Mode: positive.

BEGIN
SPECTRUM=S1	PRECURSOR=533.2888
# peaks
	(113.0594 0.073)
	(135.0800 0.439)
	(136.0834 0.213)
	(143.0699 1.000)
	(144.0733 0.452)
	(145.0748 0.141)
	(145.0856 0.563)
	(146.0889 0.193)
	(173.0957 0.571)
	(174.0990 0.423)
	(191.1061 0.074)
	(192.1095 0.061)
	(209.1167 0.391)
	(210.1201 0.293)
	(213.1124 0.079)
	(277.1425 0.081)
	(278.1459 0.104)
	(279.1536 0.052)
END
Low-mass fragments fit 145.0856 C7H13O3+, 143.0699 C7H11O3+, 135.0800 C9H11O+, 113.0594 C6H9O2+. Observed at 5.1 min.

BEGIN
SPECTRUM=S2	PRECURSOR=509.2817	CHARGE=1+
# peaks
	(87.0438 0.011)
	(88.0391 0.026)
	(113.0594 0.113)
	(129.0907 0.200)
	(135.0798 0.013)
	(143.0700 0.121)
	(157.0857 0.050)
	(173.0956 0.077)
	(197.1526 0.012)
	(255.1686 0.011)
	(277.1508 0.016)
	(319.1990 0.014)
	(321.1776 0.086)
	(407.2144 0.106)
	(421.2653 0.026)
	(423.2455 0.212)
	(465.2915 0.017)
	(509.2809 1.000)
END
Likely formula C24H42N2O8 ([M+Na]+, ion C24H42N2NaO8+). Class: Carboxylic acids and derivatives. Estimated probability 0.88. Observed at 5.1 min.
Peak formulas, by exact mass: 509.2809 C24H42N2NaO8+ precursor; 465.2915 C23H42N2NaO6+ loss of CO2; 423.2455 C20H36N2NaO6+ loss of C4H6O2; 421.2653 C21H38N2NaO5+ loss of C3H4O3; 407.2144 C19H32N2NaO6+; 321.1776 C15H26N2NaO4+; 319.1990 C16H28N2NaO3+; 277.1508 C13H22N2NaO3+; 255.1686 C13H23N2O3+; 197.1526 C12H21O2+; 173.0956 C12H13O+; 157.0857 C8H13O3+; 143.0700 C7H11O3+; 135.0798 C9H11O+; 129.0907 C7H13O2+; 113.0594 C6H9O2+; 88.0391 C3H6NO2+; 87.0438 C4H7O2+

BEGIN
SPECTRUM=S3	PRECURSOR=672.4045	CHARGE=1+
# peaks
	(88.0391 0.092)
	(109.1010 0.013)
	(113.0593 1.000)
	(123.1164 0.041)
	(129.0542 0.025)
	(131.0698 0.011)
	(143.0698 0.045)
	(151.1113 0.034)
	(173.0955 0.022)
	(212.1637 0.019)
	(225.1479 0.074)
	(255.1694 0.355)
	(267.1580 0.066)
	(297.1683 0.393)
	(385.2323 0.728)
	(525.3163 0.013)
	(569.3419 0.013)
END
Tentative composition C33H58N3O11+. Estimated probability 0.53. Observed at 5.1 min.
Peak formulas, by exact mass: 385.2323 C19H33N2O6+; 297.1683 C16H25O5+; 267.1580 C15H23O4+; 255.1694 C13H23N2O3+; 225.1479 C13H21O3+; 143.0698 C7H11O3+; 123.1164 C9H15+; 113.0593 C6H9O2+; 88.0391 C3H6NO2+

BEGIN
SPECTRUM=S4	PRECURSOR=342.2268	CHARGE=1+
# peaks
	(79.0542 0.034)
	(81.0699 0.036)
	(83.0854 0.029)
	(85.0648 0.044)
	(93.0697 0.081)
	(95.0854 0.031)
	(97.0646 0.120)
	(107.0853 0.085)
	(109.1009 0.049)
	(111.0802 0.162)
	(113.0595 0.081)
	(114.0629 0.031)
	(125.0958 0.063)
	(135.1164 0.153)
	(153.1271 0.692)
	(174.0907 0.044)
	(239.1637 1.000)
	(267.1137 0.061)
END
Tentative composition C18H32NO5+. Estimated probability 0.58. Observed at 5.2 min.
Peak formulas, by exact mass: 239.1637 C14H23O3+; 174.0907 C11H12NO+; 153.1271 C10H17O+; 135.1164 C10H15+; 125.0958 C8H13O+; 113.0595 C6H9O2+; 111.0802 C7H11O+; 109.1009 C8H13+; 107.0853 C8H11+; 97.0646 C6H9O+; 93.0697 C7H9+; 85.0648 C5H9O+

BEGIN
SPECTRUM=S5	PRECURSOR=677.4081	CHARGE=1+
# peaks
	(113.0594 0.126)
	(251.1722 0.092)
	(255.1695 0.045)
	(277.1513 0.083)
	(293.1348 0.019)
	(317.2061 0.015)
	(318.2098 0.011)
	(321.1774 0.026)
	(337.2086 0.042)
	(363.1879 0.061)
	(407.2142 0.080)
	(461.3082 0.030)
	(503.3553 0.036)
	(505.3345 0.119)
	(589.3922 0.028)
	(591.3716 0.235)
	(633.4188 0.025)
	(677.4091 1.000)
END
Tentative composition C33H58N4NaO9+. Estimated probability 0.53. Observed at 5.2 min.
Peak formulas, by exact mass: 677.4091 C33H58N4NaO9+ precursor; 633.4188 C32H58N4NaO7+ loss of CO2; 589.3922 C30H54N4NaO6+ loss of C3H4O3; 407.2142 C19H32N2NaO6+; 363.1879 C17H28N2NaO5+; 337.2086 C16H30N2NaO4+; 321.1774 C15H26N2NaO4+; 317.2061 C15H29N2O5+; 293.1348 C14H22NaO5+; 277.1513 C13H22N2NaO3+; 255.1695 C13H23N2O3+; 251.1722 C12H24N2NaO2+; 113.0594 C6H9O2+

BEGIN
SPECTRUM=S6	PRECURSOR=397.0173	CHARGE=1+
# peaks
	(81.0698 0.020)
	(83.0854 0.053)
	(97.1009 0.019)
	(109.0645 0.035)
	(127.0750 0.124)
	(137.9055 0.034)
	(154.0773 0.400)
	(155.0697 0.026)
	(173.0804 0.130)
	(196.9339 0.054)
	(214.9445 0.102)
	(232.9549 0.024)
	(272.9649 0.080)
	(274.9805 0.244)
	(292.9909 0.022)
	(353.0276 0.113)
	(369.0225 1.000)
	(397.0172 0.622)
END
Neutral losses: CO to 369.0225, CO2 to 353.0276. Low-mass fragments fit 173.0804 C8H13O4+, 127.0750 C7H11O2+, 83.0854 C6H11+. Observed at 5.2 min.

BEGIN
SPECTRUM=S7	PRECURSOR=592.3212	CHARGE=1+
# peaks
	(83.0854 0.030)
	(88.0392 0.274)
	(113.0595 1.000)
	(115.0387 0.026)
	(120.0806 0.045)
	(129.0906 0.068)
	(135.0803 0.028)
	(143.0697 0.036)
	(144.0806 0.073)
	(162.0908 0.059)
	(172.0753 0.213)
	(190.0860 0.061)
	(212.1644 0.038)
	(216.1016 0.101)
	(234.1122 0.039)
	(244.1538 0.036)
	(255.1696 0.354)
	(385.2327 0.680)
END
Likely formula C30H45N3O9 ([M+H]+, ion C30H46N3O9+). Class: Carboxylic acids and derivatives. Estimated probability 0.80. Observed at 5.2 min.
Peak formulas, by exact mass: 385.2327 C19H33N2O6+; 255.1696 C13H23N2O3+; 216.1016 C13H14NO2+; 190.0860 C11H12NO2+; 172.0753 C11H10NO+; 162.0908 C10H12NO+; 144.0806 C10H10N+; 129.0906 C7H13O2+; 120.0806 C8H10N+; 113.0595 C6H9O2+; 88.0392 C3H6NO2+

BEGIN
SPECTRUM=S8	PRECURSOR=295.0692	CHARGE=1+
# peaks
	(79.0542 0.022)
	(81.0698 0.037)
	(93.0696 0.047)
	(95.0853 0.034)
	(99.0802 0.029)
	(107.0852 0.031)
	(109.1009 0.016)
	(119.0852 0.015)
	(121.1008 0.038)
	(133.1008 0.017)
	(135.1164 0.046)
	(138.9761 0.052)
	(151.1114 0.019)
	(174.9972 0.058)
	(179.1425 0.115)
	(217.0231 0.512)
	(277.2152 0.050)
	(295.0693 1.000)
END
Likely Triphenylphosphine sulfide, S=P(c1ccccc1)(c1ccccc1)c1ccccc1 or a close isomer (C18H15PS, [M+H]+). Class: Benzene and substituted derivatives. Estimated probability 0.84. Observed at 5.2 min.
Ranked candidates for C18H15PS [M+H]+: Triphenylphosphine sulfide, S=P(c1ccccc1)(c1ccccc1)c1ccccc1 0.44; other 0.56
Peak formulas, by exact mass: 295.0693 C18H16PS+ precursor; 217.0231 C12H10PS+ loss of C6H6; 138.9761 C6H4PS+

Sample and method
Source: Homo sapiens
Acquired on: Q Exactive
Sample: extract: methanol-water (1:1); clinical group: no disease reported; method: C18 reverse phase, ESI positive, Q Exactive; material: tooth powder
Dataset: phase2 1000 teeth
